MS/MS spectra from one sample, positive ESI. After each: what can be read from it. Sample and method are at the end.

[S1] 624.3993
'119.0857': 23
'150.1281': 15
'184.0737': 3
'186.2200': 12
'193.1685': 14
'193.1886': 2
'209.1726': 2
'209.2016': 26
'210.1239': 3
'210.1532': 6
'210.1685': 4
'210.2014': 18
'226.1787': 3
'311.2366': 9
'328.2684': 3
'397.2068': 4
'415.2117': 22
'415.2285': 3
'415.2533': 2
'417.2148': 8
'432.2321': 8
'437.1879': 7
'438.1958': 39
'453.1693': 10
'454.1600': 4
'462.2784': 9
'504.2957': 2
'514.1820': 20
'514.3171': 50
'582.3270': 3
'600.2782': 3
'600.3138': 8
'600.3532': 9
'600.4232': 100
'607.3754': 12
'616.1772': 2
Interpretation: Precursor loses NH3 to 607.3754. By mass alone: 150.1281 C10H16N+, 119.0857 C9H11+. No confident formula. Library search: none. RT = 0.6 min

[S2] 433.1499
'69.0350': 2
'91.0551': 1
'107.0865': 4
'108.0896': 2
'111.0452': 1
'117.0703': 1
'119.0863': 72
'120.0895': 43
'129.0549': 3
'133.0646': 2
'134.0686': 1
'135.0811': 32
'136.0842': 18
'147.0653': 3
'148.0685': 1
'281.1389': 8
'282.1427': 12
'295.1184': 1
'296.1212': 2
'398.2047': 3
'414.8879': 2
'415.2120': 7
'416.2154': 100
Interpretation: By mass alone: 135.0811 C9H11O+, 119.0863 C9H11+. No confident formula. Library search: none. RT = 0.6 min

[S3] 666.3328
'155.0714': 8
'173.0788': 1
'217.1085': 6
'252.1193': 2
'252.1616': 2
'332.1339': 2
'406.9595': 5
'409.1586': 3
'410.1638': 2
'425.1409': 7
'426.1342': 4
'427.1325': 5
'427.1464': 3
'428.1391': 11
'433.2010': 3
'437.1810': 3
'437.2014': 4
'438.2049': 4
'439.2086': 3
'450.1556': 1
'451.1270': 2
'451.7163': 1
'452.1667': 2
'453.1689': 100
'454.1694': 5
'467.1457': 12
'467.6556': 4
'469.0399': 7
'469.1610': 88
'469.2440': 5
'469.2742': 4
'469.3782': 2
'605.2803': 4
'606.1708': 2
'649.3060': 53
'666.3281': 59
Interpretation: Precursor loses NH3 to 649.3060. By mass alone: 155.0714 C8H11O3+. No confident formula. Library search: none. RT = 0.5 min

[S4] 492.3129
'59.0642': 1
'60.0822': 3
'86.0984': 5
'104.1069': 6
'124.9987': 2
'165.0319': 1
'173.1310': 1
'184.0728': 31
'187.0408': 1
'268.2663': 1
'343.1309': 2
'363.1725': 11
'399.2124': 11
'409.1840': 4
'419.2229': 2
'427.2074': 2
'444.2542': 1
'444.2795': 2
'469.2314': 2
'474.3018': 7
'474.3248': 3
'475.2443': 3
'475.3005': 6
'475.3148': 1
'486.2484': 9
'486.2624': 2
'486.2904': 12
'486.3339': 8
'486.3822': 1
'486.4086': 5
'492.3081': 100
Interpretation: Precursor loses H2O to 474.3018. By mass alone: 104.1069 C5H14NO+. No confident formula. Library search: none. RT = 1.1 min

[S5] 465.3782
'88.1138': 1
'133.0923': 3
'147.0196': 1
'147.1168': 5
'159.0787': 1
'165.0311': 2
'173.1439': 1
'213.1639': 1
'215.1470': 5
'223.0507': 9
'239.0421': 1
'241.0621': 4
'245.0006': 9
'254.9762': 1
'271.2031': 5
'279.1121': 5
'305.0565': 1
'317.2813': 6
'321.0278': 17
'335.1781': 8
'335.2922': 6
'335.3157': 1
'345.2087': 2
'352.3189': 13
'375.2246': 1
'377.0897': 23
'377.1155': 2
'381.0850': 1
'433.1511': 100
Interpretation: The ion is C25H53O7+. Another ion of the same compound would help confirm this. Some main peaks are unassigned, so the spectrum may be mixed. RT = 2.1 min

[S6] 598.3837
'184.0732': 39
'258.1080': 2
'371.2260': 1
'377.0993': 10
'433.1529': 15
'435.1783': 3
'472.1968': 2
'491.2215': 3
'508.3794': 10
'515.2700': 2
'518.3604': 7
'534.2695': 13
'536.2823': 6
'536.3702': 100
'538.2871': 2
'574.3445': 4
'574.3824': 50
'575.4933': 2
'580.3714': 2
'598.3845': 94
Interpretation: Ranked ion formulas (unconfirmed): C30H58NNaO7P+ 0.11. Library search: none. RT = 2.2 min

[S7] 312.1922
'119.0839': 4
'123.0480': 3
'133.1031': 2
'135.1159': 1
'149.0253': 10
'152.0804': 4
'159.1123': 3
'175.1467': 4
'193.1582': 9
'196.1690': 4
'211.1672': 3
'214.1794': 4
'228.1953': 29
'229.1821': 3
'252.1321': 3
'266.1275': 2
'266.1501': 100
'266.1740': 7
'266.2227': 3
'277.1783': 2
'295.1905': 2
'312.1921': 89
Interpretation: Precursor loses C2H6O to 266.1501. Ranked ion formulas (unconfirmed): C15H26N3O4+ 0.37. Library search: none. RT = 0.5 min

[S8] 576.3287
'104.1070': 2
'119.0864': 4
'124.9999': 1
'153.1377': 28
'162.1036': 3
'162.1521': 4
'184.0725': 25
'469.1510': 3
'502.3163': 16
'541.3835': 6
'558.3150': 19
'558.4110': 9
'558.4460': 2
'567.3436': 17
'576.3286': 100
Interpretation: By mass alone: 119.0864 C9H11+, 104.1070 C5H14NO+. No confident formula. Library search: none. RT = 0.6 min

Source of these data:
Source: Mus musculus
Study design: Mouse dams were fed control, Mediterranean or Western high-fat diets, with or without bisphenol A, before and during pregnancy and lactation. Offspring were weaned onto control diet and their plasma was profiled by untargeted LC-MS at 10 months. The study asks whether prenatal diet affects metabolic programming.
Material: plasma
Treatment: maternal Western high-fat diet, no BPA
Time: 10 months
Dataset: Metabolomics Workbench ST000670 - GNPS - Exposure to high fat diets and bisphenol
